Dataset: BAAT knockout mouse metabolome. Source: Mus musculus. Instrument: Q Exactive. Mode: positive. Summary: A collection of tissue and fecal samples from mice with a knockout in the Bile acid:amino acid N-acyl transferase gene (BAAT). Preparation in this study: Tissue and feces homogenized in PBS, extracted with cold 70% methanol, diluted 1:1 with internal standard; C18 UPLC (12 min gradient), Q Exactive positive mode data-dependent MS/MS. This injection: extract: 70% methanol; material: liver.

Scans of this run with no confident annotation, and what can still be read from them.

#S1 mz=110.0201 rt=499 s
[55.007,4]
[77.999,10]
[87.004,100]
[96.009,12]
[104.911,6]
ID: Reads as magnesium adduct ion (MgC2H4N3O+). A better scan would help confirm this. Estimated probability 0.90.

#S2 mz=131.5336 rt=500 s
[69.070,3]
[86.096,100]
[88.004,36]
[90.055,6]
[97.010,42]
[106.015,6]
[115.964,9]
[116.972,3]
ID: Formula: undetermined. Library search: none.

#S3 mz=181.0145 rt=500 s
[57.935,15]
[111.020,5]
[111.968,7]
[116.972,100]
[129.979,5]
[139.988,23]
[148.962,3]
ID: Reads as inorganic or metal-containing ion. Estimated probability 0.80.

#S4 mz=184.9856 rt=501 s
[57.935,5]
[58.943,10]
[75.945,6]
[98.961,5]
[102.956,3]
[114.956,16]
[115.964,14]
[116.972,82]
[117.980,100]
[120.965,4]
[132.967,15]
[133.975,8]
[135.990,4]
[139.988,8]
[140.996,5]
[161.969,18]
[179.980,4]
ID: Reads as inorganic or metal-containing ion. Estimated probability 0.80.

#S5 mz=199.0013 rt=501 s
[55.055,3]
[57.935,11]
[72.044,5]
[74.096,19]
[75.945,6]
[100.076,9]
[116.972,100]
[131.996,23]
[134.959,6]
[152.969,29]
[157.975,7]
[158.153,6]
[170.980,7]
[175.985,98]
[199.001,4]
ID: Reads as inorganic or metal-containing ion. Estimated probability 0.80.

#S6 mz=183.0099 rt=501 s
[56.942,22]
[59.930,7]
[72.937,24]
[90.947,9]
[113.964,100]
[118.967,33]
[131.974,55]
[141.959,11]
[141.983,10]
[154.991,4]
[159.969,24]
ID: Reads as inorganic or metal-containing ion. Estimated probability 0.80.

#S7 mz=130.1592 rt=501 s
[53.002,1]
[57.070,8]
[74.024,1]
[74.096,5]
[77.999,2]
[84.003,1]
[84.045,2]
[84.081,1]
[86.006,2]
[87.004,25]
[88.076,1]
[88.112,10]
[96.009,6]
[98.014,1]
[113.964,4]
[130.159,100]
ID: Neutral losses: C3H6 to 88.112, C4H8 to 74.096. Composition C8H20N+; not identified further. May be an in-source fragment.

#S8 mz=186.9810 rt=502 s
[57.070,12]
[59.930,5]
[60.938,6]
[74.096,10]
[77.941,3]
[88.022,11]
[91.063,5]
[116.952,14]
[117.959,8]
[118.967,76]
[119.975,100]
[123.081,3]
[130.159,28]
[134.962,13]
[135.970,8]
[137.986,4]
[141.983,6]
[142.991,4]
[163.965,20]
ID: Reads as inorganic or metal-containing ion. Estimated probability 0.80.

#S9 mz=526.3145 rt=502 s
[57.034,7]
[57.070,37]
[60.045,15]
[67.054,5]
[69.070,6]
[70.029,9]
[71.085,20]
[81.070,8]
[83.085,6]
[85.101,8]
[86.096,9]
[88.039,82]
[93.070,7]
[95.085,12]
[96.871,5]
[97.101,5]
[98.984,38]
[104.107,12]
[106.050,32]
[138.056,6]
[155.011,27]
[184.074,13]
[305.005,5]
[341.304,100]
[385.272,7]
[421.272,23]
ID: A weak lead: LPS 18:0, C24H48NO9P, [M+H]+. Estimated probability 0.68.

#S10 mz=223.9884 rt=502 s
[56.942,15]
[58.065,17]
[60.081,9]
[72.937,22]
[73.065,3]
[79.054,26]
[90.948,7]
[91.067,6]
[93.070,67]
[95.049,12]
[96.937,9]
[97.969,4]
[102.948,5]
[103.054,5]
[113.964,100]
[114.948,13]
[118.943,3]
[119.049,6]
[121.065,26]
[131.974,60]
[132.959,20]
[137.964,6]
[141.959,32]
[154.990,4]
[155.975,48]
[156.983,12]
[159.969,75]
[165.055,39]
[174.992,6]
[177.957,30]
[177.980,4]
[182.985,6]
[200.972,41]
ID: Reads as inorganic or metal-containing ion. Estimated probability 0.80.

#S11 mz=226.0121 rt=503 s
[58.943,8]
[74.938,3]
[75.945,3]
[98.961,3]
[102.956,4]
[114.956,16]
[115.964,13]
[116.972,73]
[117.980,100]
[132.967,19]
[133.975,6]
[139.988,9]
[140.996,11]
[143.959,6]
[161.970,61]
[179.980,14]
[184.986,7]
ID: Reads as inorganic or metal-containing ion. Estimated probability 0.80.

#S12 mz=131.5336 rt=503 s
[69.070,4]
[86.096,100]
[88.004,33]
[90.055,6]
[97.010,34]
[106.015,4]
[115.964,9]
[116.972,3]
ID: Formula: undetermined. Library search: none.

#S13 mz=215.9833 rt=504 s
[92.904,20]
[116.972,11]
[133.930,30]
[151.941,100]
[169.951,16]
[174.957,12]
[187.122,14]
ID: Reads as inorganic or metal-containing ion. Estimated probability 0.80.

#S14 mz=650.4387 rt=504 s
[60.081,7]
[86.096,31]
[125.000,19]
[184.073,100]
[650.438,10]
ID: Assigned ions: 184.073 C5H15NO4P+, 86.096 C5H12N+. Likely the lipid PC 25:1;O (C33H65NO9P, [M]+). Estimated probability 0.70.

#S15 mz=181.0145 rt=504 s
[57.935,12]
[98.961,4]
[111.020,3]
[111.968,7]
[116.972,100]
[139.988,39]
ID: Reads as inorganic or metal-containing ion. Estimated probability 0.80.
